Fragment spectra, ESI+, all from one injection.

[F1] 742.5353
strong (>30%): 306.279 [C20H36NO+] 308.294 [C20H38NO+]
medium (5-30%): 67.054 [C5H7+] 81.070 [C6H9+] 95.085 [C7H11+] 307.282 309.297 337.273 [C21H37O3+] 339.288 [C21H39O3+] 601.517 [C39H69O4+ loss of C2H8NO4P]
ID: Tentatively LNAPE 18:1/N-18:2, CCCCCC=CCC=CCCCCCCCC(=O)NCCOP(=O)(O)OCC(O)COC(=O)CCCCCCCC=CCCCCCCCC or a related isomer (C41H76NO8P, [M+H]+). (p = 0.56). tR 9.1 min.
Chance of each structure for C41H76NO8P [M+H]+: LNAPE 18:1/N-18:2, CCCCCC=CCC=CCCCCCCCC(=O)NCCOP(=O)(O)OCC(O)COC(=O)CCCCCCCC=CCCCCCCCC (0.56) | other (0.44)

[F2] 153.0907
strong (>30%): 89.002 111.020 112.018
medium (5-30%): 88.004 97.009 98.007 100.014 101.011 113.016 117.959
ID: Composition C9H13O2+; not identified further. A better scan would help confirm this. Some main peaks are unassigned, so the spectrum may be mixed. tR 9.1 min.

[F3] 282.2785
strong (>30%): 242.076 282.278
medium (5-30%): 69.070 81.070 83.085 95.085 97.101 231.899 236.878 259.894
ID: Composition C18H36NO+; not identified further. tR 9.1 min.

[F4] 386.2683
strong (>30%): 170.117 [C9H16NO2+] 173.132 [C13H17+] 214.107 368.258 [C24H34NO2+ loss of H2O] 386.268 [C24H36NO3+ precursor]
medium (5-30%): 175.148 [C13H19+] 191.179 [C14H23+ loss of C10H13NO3] 196.133 [C11H18NO2+ loss of C13H18O] 199.148 [C15H19+ loss of C9H17NO3] 369.261
ID: Ion C24H36NO3+, likely [M+H]+ of C24H35NO3; structure open. (p = 0.92). tR 9.1 min.

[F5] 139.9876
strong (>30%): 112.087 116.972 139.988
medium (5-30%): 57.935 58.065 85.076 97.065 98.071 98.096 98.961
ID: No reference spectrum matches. No confident formula. tR 9.2 min.

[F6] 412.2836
strong (>30%): 182.117 [C10H16NO2+] 214.107 412.283 [C26H38NO3+ precursor]
medium (5-30%): 143.085 [C11H11+] 170.117 [C9H16NO2+] 196.096 [C10H14NO3+] 213.163 [C16H21+ loss of C10H17NO3] 225.163 [C17H21+ loss of C9H17NO3] 231.174 [C16H23O+ loss of C10H15NO2] 394.273 [C26H36NO2+ loss of H2O]
ID: Composition C26H38NO3+; not identified further. (p = 0.99). tR 9.2 min.

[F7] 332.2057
strong (>30%): 95.085 [C7H11+] 113.059 [C6H9O2+] 135.116 [C10H15+ loss of C6H15NO6] 163.147 [C12H19+ loss of C4H11NO6] 188.054 [C7H10NO5+ loss of C9H20O] 286.883 287.056 292.062 304.188 310.071
ID: Tentative composition C16H30NO6+. A better scan would help confirm this. (p = 0.79). tR 9.2 min.

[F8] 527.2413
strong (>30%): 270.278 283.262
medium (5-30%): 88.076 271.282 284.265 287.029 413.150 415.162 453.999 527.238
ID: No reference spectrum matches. Candidate ion formulas, none certain: C25H39N2O8S+, score 0.10. Small ions: 88.076 C4H10NO+. tR 9.2 min.

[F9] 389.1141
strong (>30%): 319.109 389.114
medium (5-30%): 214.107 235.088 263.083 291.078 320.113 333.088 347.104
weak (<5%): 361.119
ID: Reads as metal adduct ion. (p = 0.74). tR 9.2 min.

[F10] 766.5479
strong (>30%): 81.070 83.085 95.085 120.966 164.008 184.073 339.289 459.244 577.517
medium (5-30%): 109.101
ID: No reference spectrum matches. No confident formula. Small ions: 109.101 C8H13+, 95.085 C7H11+, 83.085 C6H11+, 81.070 C6H9+. tR 9.2 min.

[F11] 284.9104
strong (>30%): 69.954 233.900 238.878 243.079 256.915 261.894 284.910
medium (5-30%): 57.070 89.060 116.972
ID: Reads as inorganic or metal-containing ion. (p = 0.80). tR 9.2 min.

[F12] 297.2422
strong (>30%): 81.070 [C6H9+] 95.085 [C7H11+] 100.075 256.263
medium (5-30%): 71.086 [C5H11+] 99.080 [C6H11O+ loss of C12H22O2] 109.101 [C8H13+ loss of C10H20O3] 116.052 135.116 [C10H15+ loss of C8H18O3] 279.231 [C18H31O2+ loss of H2O]
ID: Composition C18H33O3+; not identified further. (p = 1.00). tR 9.2 min.

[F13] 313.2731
strong (>30%): 57.070 [C4H9+] 71.085 [C5H11+] 268.096 273.075 313.273 [C19H37O3+ precursor]
medium (5-30%): 81.070 [C6H9+] 85.101 [C6H13+] 91.054 [C7H7+] 95.085 [C7H11+] 286.107
ID: Composition C19H37O3+; not identified further. Likely class: Glycerolipids. (p = 1.00). tR 9.2 min.

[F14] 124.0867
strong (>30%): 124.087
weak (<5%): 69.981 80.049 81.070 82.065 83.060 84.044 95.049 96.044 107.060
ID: Composition C6H10N3+; not identified further. tR 9.3 min.

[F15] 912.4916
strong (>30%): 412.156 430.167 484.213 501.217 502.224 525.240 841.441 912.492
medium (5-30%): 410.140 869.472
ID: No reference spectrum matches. No confident formula. tR 9.3 min.

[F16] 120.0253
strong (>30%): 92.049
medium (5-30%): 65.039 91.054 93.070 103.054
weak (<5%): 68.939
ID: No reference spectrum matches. No confident formula. tR 9.3 min.

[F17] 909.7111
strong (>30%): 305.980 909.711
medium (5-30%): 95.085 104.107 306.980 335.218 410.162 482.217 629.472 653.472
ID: Composition C55H98NaO8+; not identified further. tR 9.4 min.

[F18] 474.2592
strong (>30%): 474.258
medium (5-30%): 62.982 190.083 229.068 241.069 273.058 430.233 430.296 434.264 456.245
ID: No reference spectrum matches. No confident formula. tR 9.4 min.

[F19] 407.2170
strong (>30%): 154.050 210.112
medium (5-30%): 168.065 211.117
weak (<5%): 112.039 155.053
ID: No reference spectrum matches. Candidate ion formulas, none certain: C21H31N2O6+, score 0.71. If C21H31N2O6+: fragments: 210.112 C11H16NO3+, 168.065 C8H10NO3+, 154.050 C7H8NO3+. tR 9.4 min.

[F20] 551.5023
strong (>30%): 57.070 [C4H9+] 71.085 [C5H11+] 81.070 [C6H9+] 85.101 [C6H13+] 95.085 [C7H11+] 109.101 [C8H13+] 551.502 [C35H67O4+ precursor]
medium (5-30%): 69.070 [C5H9+] 83.085 [C6H11+] 97.101 [C7H13+]
ID: Tentative composition C35H67O4+. tR 9.4 min.

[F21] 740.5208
strong (>30%): 306.278 [C20H36NO+]
medium (5-30%): 67.054 [C5H7+] 81.070 [C6H9+] 95.085 [C7H11+] 120.966 164.008 307.282 313.273 [C19H37O3+] 337.273 [C21H37O3+] 599.500 [C39H67O4+ loss of C2H8NO4P]
ID: Ion C41H75NO8P+, likely [M+H]+ of C41H74NO8P; structure open. (p = 0.93). tR 9.4 min.
Chance of each structure for C41H74NO8P [M+H]+: LNAPE 18:2/N-18:2, CCCCCC=CCC=CCCCCCCCC(=O)NCCOP(=O)(O)OCC(O)COC(=O)CCCCCCCC=CCC=CCCCCC (0.30) | other (0.70)

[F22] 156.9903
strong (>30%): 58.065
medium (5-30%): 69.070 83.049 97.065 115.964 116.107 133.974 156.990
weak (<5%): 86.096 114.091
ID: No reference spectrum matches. No confident formula. tR 9.5 min.

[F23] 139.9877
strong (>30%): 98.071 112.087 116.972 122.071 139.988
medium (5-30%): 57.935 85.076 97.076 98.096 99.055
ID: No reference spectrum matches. No confident formula. tR 9.5 min.

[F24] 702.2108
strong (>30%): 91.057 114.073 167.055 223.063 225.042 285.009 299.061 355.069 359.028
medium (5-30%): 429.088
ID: Reads as siloxane background ion. (p = 0.95). tR 9.6 min.

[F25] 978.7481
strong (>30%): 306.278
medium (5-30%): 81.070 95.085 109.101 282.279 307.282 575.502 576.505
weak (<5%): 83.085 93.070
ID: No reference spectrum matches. No confident formula. Small ions: 109.101 C8H13+, 95.085 C7H11+, 81.070 C6H9+. tR 9.6 min.

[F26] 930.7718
strong (>30%): 67.054 [C5H7+] 69.070 [C5H9+] 81.070 [C6H9+] 83.085 [C6H11+] 93.070 [C7H9+] 95.085 [C7H11+] 109.101 [C8H13+] 277.216 [C18H29O2+] 601.518 [C39H69O4+] 613.479 [C39H65O5+]
ID: Ion C57H104NO8+, likely [M+NH4]+ of C57H100O8; structure open. (p = 0.86). tR 9.6 min.

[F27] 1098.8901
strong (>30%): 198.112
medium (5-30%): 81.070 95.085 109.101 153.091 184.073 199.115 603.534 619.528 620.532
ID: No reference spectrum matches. No confident formula. Small ions: 109.101 C8H13+, 95.085 C7H11+, 81.070 C6H9+. tR 9.6 min.

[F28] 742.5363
strong (>30%): 306.278 [C20H36NO+] 308.294 [C20H38NO+]
medium (5-30%): 67.054 [C5H7+] 69.070 [C5H9+] 81.070 [C6H9+] 95.086 [C7H11+] 307.282 337.273 [C21H37O3+] 339.288 [C21H39O3+] 601.516 [C39H69O4+ loss of C2H8NO4P]
ID: Tentatively LNAPE 18:1/N-18:2, CCCCCC=CCC=CCCCCCCCC(=O)NCCOP(=O)(O)OCC(O)COC(=O)CCCCCCCC=CCCCCCCCC or a related isomer (C41H76NO8P, [M+H]+). (p = 0.56). tR 9.6 min.
Chance of each structure for C41H76NO8P [M+H]+: LNAPE 18:1/N-18:2, CCCCCC=CCC=CCCCCCCCC(=O)NCCOP(=O)(O)OCC(O)COC(=O)CCCCCCCC=CCCCCCCCC (0.56) | other (0.44)

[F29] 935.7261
strong (>30%): 935.728 [C57H100NaO8+ precursor]
medium (5-30%): 81.070 [C6H9+] 95.085 [C7H11+] 109.101 [C8H13+] 335.219 [C18H32NaO4+] 415.173 471.238 528.303 [C29H45NaO7+•] 653.472 [C39H66NaO6+] 655.488 [C39H68NaO6+]
ID: Tentative composition C57H100NaO8+. tR 9.6 min.

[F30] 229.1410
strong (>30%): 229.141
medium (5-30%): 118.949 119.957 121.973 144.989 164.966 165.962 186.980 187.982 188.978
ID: Tentative composition C10H22NaO4+. Possibly formed in the source. tR 9.6 min.

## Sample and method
Instrument: Q Exactive
Study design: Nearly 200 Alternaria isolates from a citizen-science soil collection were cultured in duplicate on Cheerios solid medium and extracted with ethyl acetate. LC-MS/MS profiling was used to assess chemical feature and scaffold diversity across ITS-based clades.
Run type: pooled QC
Method: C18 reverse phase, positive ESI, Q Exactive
Project: Chemical and Genetic Fungal Diversity
Keywords: LCMS, ALTERNARIA
